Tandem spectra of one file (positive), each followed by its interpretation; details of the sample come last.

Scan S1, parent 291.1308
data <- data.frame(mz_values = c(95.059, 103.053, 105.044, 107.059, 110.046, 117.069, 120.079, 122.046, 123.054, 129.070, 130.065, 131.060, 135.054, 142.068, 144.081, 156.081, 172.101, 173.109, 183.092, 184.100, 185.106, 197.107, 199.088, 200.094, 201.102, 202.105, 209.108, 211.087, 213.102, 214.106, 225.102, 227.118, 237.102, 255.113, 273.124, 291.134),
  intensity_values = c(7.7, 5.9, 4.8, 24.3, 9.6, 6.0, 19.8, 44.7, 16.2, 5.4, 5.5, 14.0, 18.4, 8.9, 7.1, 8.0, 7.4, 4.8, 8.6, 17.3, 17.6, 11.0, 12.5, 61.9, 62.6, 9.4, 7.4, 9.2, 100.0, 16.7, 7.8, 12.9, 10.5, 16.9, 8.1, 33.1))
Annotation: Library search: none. Formula candidates: C15H19N2O4+ (96% of fragment height). Top candidate: [M+H]+ of C15H18N2O4. Assuming C15H19N2O4+: assigned ions: 273.124 C15H17N2O3+, 255.113 C15H15N2O2+, 237.102 C15H13N2O+, 227.118 C14H15N2O+, 225.102 C14H13N2O+, 213.102 C13H13N2O+, 211.087 C13H11N2O+, 209.108 C14H13N2+, 201.102 C12H13N2O+, 197.107 C13H13N2+, 185.106 C12H13N2+, 183.092 C12H11N2+, 156.081 C11H10N+, 135.054 C7H7N2O+, 131.060 C8H7N2+, 130.065 C9H8N+, 129.070 C10H9+, 123.054 C6H7N2O+, 120.079 C8H10N+, 117.069 C9H9+, 107.059 C6H7N2+, 105.044 C6H5N2+, 103.053 C8H7+, 95.059 C5H7N2+. It comes off at 4.6 min.

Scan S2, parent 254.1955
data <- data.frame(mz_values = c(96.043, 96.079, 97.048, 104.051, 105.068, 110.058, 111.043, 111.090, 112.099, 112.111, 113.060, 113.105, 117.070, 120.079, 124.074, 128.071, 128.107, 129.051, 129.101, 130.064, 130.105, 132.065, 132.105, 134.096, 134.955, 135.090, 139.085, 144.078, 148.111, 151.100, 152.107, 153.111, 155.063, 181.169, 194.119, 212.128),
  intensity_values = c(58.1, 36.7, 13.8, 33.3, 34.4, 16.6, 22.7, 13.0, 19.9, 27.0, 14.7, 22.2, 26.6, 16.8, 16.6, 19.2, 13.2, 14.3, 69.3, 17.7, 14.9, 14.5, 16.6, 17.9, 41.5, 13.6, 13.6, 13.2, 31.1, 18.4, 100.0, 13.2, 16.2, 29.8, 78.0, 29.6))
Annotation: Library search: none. No formula scored well. Low-mass fragments fit 113.105 C6H13N2+. It comes off at 4.8 min.

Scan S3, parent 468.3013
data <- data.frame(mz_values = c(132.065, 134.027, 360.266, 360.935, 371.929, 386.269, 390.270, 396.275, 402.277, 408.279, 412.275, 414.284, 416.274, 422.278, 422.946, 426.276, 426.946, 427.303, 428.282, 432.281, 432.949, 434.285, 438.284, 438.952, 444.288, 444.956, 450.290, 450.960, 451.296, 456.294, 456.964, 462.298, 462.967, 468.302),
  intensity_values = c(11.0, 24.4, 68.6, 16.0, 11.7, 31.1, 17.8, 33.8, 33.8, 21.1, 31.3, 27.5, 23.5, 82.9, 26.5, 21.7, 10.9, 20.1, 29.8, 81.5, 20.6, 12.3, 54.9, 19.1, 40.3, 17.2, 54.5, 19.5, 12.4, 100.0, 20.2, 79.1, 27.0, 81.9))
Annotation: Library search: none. No formula scored well. Mass differences fit H2O to 450.290, 2 H2O to 432.281, C2H4O2 to 408.279. It comes off at 4.8 min.

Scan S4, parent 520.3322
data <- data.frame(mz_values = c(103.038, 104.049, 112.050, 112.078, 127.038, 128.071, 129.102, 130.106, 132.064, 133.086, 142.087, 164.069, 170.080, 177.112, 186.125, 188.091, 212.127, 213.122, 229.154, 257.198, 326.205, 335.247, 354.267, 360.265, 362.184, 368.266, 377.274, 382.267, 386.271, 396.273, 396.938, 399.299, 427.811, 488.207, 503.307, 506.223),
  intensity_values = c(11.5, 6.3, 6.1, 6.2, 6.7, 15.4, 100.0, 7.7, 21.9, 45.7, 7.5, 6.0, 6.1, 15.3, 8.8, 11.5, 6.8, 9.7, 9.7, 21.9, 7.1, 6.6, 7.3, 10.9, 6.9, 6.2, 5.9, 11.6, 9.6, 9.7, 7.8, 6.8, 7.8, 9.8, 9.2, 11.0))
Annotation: Ion formula probably C22H50NO12+. This scan alone may not settle the call. Estimated probability 0.73. It comes off at 4.8 min.
Annotated peaks: 503.307 C22H47O12+ | 212.127 C11H18NO3+ | 188.091 C8H14NO4+ | 186.125 C13H16N+ | 177.112 C8H17O4+ | 170.080 C8H12NO3+ | 164.069 C9H10NO2+ | 133.086 C6H13O3+ | 127.038 C6H7O3+ | 103.038 C4H7O3+

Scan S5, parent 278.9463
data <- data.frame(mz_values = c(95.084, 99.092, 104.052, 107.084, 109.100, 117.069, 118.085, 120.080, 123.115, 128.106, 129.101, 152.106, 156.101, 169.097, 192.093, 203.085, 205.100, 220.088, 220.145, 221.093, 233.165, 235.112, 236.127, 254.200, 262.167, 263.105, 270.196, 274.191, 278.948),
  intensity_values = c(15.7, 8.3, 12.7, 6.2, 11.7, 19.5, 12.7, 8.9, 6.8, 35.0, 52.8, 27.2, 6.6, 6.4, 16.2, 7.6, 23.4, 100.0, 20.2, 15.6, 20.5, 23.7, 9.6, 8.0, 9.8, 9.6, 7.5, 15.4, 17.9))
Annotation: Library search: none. No formula scored well. It comes off at 4.8 min.

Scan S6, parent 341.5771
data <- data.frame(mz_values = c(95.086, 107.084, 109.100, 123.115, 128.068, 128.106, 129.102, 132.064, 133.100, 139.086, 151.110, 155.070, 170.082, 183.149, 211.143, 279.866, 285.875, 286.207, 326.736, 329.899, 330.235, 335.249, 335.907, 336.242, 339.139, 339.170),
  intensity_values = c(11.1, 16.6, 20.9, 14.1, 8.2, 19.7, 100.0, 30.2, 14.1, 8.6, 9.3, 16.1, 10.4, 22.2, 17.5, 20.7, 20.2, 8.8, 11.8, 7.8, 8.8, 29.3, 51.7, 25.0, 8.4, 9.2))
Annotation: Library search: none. No formula scored well. Low-mass fragments fit 132.064 C5H10NO3+, 95.086 C7H11+. It comes off at 4.9 min.

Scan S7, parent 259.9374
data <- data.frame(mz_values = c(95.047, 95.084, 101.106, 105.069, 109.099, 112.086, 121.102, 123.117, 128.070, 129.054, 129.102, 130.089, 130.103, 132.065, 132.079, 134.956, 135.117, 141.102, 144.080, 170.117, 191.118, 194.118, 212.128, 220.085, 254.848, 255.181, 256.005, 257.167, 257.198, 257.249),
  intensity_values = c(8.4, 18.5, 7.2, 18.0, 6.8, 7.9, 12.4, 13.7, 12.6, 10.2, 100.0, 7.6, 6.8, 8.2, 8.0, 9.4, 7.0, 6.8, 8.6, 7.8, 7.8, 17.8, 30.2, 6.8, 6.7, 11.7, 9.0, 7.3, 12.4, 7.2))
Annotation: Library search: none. No formula scored well. It comes off at 4.9 min.

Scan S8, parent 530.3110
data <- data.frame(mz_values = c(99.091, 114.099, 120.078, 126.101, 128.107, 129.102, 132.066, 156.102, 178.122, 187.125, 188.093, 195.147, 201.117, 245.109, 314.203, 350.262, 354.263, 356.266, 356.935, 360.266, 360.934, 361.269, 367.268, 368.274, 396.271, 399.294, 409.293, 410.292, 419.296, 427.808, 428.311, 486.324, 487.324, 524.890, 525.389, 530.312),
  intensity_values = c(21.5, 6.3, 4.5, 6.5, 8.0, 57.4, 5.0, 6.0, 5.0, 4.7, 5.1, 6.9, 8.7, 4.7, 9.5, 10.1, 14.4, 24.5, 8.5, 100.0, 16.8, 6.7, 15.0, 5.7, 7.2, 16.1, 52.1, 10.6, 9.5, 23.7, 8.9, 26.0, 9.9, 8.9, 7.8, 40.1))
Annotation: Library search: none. No formula scored well. Mass differences fit CO2 to 486.324. Low-mass fragments fit 99.091 C5H11N2+. It comes off at 4.9 min.

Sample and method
Organism or sample type: Photorhabdus or Xenorhabdus
Instrument: impact
Preparation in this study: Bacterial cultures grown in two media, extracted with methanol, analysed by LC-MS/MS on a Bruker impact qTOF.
Sample metadata: material: bacterial culture extract; method: Bruker impact qTOF LC-MS/MS; extract: methanol
Study: PhotoXeno Thai screen
